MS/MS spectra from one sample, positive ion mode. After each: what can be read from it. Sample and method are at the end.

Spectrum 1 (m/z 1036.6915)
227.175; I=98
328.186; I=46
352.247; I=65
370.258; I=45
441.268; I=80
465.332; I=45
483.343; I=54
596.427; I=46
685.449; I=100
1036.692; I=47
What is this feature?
C53H94N7O13+; most likely C53H93N7O13 as [M+H]+. No structure assigned. (p = 0.98). RT 468 s.
Possible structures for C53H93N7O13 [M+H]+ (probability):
  Surfactin C, CC(C)CCCCCCCCCC1CC(O)=NC(CCC(=O)O)C(O)=NC(CC(C)C)C(O)=NC(CC(C)C)C(O)=NC(C(C)C)C(O)=NC(CC(=O)O)C(O)=NC(CC(C)C)C(O)=NC(CC(C)C)C(=O)O1 0.11
  CCCCCCCCCCCCC1CC(=O)NC(CCC(=O)O)C(=O)NC(CC(C)C)C(=O)NC(CC(C)C)C(=O)NC(C(C)C)C(=O)NC(CC(=O)O)C(=O)NC(CC(C)C)C(=O)NC(CC(C)C)C(=O)O1 0.11
  CCC(C)CCCCCCCCC1CC(O)=NC(CCC(=O)O)C(O)=NC(CC(C)C)C(O)=NC(CC(C)C)C(O)=NC(C(C)C)C(O)=NC(CC(=O)O)C(O)=NC(CC(C)C)C(O)=NC(CC(C)C)C(=O)O1 0.06
  CC(C)CCCCCCCCCCC1OC(=O)C(CC(C)C)NC(=O)C(CC(C)C)NC(=O)C(CC(=O)O)NC(=O)C(C(C)C)NC(=O)C(CC(C)C)NC(=O)C(CC(C)C)NC(=O)C(CCC(=O)O)NC1=O 0.04
  other 0.68

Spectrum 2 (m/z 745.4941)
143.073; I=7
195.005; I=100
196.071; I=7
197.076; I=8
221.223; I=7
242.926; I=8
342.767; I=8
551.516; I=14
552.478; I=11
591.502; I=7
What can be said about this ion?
Ion formula probably C38H75NaO10P+. (p = 0.60). RT 517 s.

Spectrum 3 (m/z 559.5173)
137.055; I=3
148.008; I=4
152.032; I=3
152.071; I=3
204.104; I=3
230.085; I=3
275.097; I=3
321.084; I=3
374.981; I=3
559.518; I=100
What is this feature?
Ion formula probably C34H68N2NaO2+. This ion alone may not settle the call. RT 623 s.

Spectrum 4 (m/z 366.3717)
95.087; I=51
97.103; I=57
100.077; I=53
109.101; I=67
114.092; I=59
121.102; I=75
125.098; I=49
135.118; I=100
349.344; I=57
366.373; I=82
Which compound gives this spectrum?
A weak lead: FA 24:1 amide, C24H47NO, [M+H]+. (p = 0.52). RT 535 s.

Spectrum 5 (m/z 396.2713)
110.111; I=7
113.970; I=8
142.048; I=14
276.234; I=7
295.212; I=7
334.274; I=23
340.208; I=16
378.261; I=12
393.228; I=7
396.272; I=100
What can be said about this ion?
Peaks explained: 340.208 C16H31NNaO5+, 334.274 C19H37NNaO2+. Ion formula probably C20H39NNaO5+. (p = 0.60). RT 309 s.

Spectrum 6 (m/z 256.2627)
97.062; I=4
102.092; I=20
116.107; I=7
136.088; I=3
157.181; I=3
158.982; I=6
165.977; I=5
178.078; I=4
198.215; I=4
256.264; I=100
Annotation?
Ion formula probably C16H34NO+. RT 430 s.

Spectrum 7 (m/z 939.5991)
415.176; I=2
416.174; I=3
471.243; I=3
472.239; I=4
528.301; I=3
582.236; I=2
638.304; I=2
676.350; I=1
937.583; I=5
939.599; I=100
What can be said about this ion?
Ion formula probably C56H84NaO10+. This ion alone may not settle the call. (p = 0.79). RT 523 s.

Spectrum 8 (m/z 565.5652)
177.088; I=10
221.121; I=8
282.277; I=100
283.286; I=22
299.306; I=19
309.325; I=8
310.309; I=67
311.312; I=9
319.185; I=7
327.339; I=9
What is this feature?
Tentatively N-[2-(hexadecanoylamino)ethyl]octadecanamide, CCCCCCCCCCCCCCCCCC(=O)NCCNC(=O)CCCCCCCCCCCCCCC or a related isomer (C36H72N2O2, [M+H]+). This scan alone may not settle the call. (p = 0.69). RT 584 s.
Possible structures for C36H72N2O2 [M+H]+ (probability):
  N-[2-(hexadecanoylamino)ethyl]octadecanamide, CCCCCCCCCCCCCCCCCC(=O)NCCNC(=O)CCCCCCCCCCCCCCC 0.69
  other 0.31

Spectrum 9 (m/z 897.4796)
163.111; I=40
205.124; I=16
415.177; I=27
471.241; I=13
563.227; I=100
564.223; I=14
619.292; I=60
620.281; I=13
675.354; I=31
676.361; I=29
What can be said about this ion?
Assigned ions: 675.354 C40H51O9+, 619.292 C36H43O9+, 563.227 C32H35O9+, 415.177 C23H27O7+, 205.124 C13H17O2+, 163.111 C11H15O+. Ion formula probably C53H69O12+. (p = 0.57). RT 581 s.
Possible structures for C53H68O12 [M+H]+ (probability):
  CC(C)(C)c1cc(CCC(=O)OCC(COC(=O)CCc2ccc(O)cc2)(COC(=O)CCc2ccc(O)cc2)COC(=O)CCc2cc(C(C)(C)C)c(O)c(C(C)(C)C)c2)ccc1O (in silico) 0.14
  other 0.86

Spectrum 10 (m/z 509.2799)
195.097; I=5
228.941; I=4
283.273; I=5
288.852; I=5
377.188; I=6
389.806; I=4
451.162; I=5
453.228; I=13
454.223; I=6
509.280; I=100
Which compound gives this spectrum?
Composition C29H43NaO4P+; not identified further. This ion alone may not settle the call. RT 413 s.

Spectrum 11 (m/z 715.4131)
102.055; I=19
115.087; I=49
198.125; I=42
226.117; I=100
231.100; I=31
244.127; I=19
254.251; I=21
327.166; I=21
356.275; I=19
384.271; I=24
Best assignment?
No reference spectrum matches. Formula: undetermined. By mass alone: 115.087 C5H11N2O+, 102.055 C4H8NO2+. RT 332 s.

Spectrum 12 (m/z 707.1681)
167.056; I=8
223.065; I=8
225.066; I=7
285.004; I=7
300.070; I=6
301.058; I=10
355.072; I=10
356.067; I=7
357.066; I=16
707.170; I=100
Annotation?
Reads as siloxane background ion. This scan alone may not settle the call. (p = 0.93). RT 519 s.

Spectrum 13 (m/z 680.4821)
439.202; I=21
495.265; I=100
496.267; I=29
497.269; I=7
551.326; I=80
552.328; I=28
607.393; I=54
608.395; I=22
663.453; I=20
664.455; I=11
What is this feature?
Ion formula probably C42H67NO4P+. Likely class: Organic phosphoric acids and derivatives. (p = 0.86). RT 616 s.

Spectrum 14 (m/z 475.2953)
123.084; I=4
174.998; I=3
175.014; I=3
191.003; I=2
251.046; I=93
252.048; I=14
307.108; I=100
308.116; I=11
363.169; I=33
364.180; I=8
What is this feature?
Peaks explained: 307.108 C16H20O4P+, 251.046 C12H12O4P+. C28H44O4P+; most likely C28H43O4P as [M+H]+. No structure assigned. Likely class: Organic phosphoric acids and derivatives. (p = 0.88). RT 429 s.
Possible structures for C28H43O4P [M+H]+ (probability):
  bis(2,4-ditert-butylphenyl) hydrogen phosphate, CC(C)(C)c1ccc(OP(=O)(O)Oc2ccc(C(C)(C)C)cc2C(C)(C)C)c(C(C)(C)C)c1 0.30
  bis(2,6-ditert-butylphenyl) hydrogen phosphate, CC(C)(C)c1cccc(C(C)(C)C)c1OP(=O)(O)Oc1c(C(C)(C)C)cccc1C(C)(C)C 0.07
  CC(C)(C)CC(C)(C)c1ccc(OP(=O)(O)Oc2ccc(C(C)(C)CC(C)(C)C)cc2)cc1 0.04
  bis(3,5-ditert-butylphenyl) hydrogen phosphate, CC(C)(C)c1cc(OP(=O)(O)Oc2cc(C(C)(C)C)cc(C(C)(C)C)c2)cc(C(C)(C)C)c1 0.03
  other 0.56

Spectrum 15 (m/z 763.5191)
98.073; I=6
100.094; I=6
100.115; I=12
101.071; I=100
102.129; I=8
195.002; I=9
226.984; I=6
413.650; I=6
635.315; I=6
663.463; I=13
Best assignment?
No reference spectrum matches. Formula: undetermined. By mass alone: 102.129 C6H16N+, 101.071 C4H9N2O+. RT 618 s.

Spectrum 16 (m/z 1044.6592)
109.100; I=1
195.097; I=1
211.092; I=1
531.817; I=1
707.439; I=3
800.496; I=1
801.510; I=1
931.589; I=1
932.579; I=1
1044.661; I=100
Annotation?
Ion formula probably C52H91N7NaO13+. (p = 0.59). RT 455 s.
Possible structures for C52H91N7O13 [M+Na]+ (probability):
  Surfactin B, CC(C)CCCCCCCCC1CC(=O)NC(CCC(=O)O)C(=O)NC(CC(C)C)C(=O)NC(CC(C)C)C(=O)NC(C(C)C)C(=O)NC(CC(=O)O)C(=O)NC(CC(C)C)C(=O)NC(CC(C)C)C(=O)O1 0.13
  other 0.87

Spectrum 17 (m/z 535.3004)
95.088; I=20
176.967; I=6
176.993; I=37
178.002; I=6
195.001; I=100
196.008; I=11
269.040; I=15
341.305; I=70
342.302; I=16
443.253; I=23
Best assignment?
Peaks explained: 443.253 C21H41NaO6P+, 341.305 C21H41O3+, 176.993 C3H7NaO5P+. Composition C24H49NaO9P+; not identified further. RT 403 s.

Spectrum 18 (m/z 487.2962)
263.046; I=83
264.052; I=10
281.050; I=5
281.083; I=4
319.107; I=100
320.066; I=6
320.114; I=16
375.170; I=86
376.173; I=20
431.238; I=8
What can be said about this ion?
Ion formula probably C29H44O4P+. This scan alone may not settle the call. (p = 0.83). RT 414 s.

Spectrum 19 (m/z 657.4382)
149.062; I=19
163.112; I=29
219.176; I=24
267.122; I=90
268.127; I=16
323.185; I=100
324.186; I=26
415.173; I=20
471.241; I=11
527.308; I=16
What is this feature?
[M+H]+ of C39H60O8; best candidate, uncertain: CC(C)(C)c1cc(CCC(=O)OCC(CO)(CO)COC(=O)CCc2cc(C(C)(C)C)c(O)c(C(C)(C)C)c2)cc(C(C)(C)C)c1O. Likely class: Benzene and substituted derivatives. (p = 0.62). RT 446 s.
Possible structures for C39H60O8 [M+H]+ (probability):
  CC(C)(C)c1cc(CCC(=O)OCC(CO)(CO)COC(=O)CCc2cc(C(C)(C)C)c(O)c(C(C)(C)C)c2)cc(C(C)(C)C)c1O 0.62
  CC(C)(C)c1cc(CCC(=O)OCC(C)(COC(=O)CCc2cc(C(C)(C)C)c(O)c(C(C)(C)C)c2)C(O)O)cc(C(C)(C)C)c1O 0.07
  other 0.31

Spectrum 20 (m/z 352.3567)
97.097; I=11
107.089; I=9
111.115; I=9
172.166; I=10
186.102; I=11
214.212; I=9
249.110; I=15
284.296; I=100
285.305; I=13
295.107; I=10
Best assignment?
Composition C23H46NO+; not identified further. This scan alone may not settle the call. (p = 0.93). RT 522 s.

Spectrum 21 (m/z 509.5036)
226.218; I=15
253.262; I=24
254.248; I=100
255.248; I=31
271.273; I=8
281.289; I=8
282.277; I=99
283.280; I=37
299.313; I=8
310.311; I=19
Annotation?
Composition C32H65N2O2+; not identified further. This scan alone may not settle the call. RT 581 s.

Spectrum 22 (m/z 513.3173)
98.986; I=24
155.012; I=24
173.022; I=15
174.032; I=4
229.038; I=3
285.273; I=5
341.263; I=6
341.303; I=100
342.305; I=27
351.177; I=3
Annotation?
Probably LPG 18:0, C24H49O9P, as [M+H]+. (p = 0.77). RT 404 s.

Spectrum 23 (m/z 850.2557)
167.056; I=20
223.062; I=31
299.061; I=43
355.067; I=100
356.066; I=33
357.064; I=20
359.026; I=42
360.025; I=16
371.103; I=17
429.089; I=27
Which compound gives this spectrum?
Reads as siloxane background ion. (p = 0.95). RT 566 s.

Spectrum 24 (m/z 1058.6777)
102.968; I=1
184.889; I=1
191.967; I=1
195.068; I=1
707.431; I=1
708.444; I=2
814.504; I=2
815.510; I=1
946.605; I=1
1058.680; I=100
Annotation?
Ion formula probably C53H93N7NaO13+. Likely class: Peptidomimetics. This scan alone may not settle the call. (p = 0.86). RT 467 s.
Possible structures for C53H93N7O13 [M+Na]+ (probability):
  Surfactin C, CC(C)CCCCCCCCCC1CC(O)=NC(CCC(=O)O)C(O)=NC(CC(C)C)C(O)=NC(CC(C)C)C(O)=NC(C(C)C)C(O)=NC(CC(=O)O)C(O)=NC(CC(C)C)C(O)=NC(CC(C)C)C(=O)O1 0.20
  other 0.80

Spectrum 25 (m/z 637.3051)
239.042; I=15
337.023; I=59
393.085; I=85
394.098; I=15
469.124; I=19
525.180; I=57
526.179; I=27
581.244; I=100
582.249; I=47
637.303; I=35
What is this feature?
Ion formula probably C33H51O8P2+. (p = 0.58). RT 452 s.
Possible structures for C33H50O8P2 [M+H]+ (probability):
  CC(C)(C)c1ccc(OP2(=O)OCC3(CO2)COP(=O)(Oc2ccc(C(C)(C)C)cc2C(C)(C)C)OC3)c(C(C)(C)C)c1 0.47
  other 0.53

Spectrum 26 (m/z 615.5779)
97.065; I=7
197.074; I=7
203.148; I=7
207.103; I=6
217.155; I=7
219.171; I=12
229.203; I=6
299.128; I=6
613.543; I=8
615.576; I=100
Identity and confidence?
Composition C38H76N2NaO2+; not identified further. This ion alone may not settle the call. RT 583 s.

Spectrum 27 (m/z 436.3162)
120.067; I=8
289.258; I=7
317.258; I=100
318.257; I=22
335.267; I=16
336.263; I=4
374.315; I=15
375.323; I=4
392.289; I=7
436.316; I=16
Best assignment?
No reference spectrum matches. Tentative formulas, best first: C24H42N3O4+, score 0.75. The first would be C24H41N3O4 as [M+H]+. RT 310 s.

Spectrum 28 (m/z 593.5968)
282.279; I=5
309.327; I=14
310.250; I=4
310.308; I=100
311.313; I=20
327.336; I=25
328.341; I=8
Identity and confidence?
Likely CCCCCCCCCCCCCCCCCC(=O)NCCNC(=O)CCCCCCCCCCCCCCCCC or a close isomer (C38H76N2O2, [M+H]+). Likely class: Fatty Acyls. (p = 0.75). RT 577 s.
Possible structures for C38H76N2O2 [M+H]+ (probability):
  CCCCCCCCCCCCCCCCCC(=O)NCCNC(=O)CCCCCCCCCCCCCCCCC 0.75
  other 0.25

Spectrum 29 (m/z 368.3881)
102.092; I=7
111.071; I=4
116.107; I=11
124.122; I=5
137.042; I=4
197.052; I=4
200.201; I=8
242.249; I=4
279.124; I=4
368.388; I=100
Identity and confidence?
Fragments: 242.249 C15H32NO+, 200.201 C12H26NO+, 116.107 C6H14NO+, 102.092 C5H12NO+. Ion formula probably C24H50NO+. RT 570 s.

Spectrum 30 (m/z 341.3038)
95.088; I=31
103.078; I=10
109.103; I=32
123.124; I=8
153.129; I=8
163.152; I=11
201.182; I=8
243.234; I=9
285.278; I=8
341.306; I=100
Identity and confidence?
Fragment formulas: 285.278 C18H37O2+, 243.234 C15H31O2+, 153.129 C10H17O+. Ion formula probably C21H41O3+. RT 473 s.

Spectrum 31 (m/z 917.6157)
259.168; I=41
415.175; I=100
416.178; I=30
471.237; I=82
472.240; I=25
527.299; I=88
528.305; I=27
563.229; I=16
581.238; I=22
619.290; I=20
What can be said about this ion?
[M+H]+ of C56H84O10, probably CC(C)(C)c1cc(CCC(=O)OCC(CO)(COC(=O)CCc2cc(C(C)(C)C)c(O)c(C(C)(C)C)c2)COC(=O)CCc2cc(C(C)(C)C)c(O)c(C(C)(C)C)c2)cc(C(C)(C)C)c1O. (p = 0.72). RT 523 s.
Possible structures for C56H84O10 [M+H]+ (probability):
  CC(C)(C)c1cc(CCC(=O)OCC(CO)(COC(=O)CCc2cc(C(C)(C)C)c(O)c(C(C)(C)C)c2)COC(=O)CCc2cc(C(C)(C)C)c(O)c(C(C)(C)C)c2)cc(C(C)(C)C)c1O 0.72
  other 0.28

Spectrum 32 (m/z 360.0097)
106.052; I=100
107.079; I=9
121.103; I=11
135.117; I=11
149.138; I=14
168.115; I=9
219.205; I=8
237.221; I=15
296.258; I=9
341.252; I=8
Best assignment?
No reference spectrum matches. Formula: undetermined. By mass alone: 135.117 C10H15+, 121.103 C9H13+. RT 312 s.

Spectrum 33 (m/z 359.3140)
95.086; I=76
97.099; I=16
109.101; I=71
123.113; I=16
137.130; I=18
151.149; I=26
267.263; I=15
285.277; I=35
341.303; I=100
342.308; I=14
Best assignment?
Ion formula probably C21H43O4+. This scan alone may not settle the call. RT 471 s.

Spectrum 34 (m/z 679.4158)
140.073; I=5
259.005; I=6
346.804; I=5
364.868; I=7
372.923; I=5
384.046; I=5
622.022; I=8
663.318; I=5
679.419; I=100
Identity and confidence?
Composition C39H60NaO8+; not identified further. This ion alone may not settle the call. RT 447 s.

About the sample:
Organism: Bacillus subtilis
Mass spectrometer: maXis
Study design: Bacillus subtilis EA-CB0015 morphotype strains (ML, S, T, and the combined MLDT) were compared with the wild type. Intracellular and extracellular methanol-water extracts were profiled by LC-MS/MS to see how metabolite profiles differ between morphotypes.
Genotype: morphotype T
Strain: EA-CB0015
Project: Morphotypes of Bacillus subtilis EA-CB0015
